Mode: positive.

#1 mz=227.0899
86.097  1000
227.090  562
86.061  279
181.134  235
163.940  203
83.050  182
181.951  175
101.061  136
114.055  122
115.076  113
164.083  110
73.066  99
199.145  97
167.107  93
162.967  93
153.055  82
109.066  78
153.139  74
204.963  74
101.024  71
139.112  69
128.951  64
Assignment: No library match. No confident formula. Fragments with one fitting formula: 115.076 C6H11O2+, 101.061 C5H9O2+, 101.024 C4H5O3+, 86.061 C4H8NO+, 83.050 C5H7O+, 73.066 C4H9O+. It comes off at 5.6 min.

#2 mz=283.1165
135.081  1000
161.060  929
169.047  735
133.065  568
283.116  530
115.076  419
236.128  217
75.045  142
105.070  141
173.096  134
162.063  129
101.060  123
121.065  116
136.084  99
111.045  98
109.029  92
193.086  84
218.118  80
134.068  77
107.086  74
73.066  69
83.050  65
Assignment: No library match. No confident formula. Fragments with one fitting formula: 115.076 C6H11O2+, 111.045 C6H7O2+, 109.029 C6H5O2+, 107.086 C8H11+, 105.070 C8H9+, 101.060 C5H9O2+, 83.050 C5H7O+, 75.045 C3H7O2+, 73.066 C4H9O+. It comes off at 5.6 min.

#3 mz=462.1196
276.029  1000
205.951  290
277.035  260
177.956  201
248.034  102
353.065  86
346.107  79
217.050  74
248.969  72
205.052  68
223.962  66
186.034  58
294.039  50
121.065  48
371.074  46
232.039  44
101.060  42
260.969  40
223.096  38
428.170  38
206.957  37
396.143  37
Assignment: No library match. Ranked ion formulas (unconfirmed): C17H24N3O10S+ (score 0.15, explains 97%). It comes off at 5.6 min.

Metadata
Organism or sample type: Fusarium fujikuroi
Acquired on: Q Exactive
Study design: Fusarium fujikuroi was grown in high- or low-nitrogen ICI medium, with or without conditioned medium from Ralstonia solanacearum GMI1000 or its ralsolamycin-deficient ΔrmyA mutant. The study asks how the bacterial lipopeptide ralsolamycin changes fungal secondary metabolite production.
Run details: material: culture extract; medium: low-nitrogen ICI medium (6 mM NH4NO3); treatment: conditioned medium of R. solanacearum GMI1000 (ralsolamycin producer)
Study: Fusarium
Keywords: Co-Culture 10% ICI 100% ICI
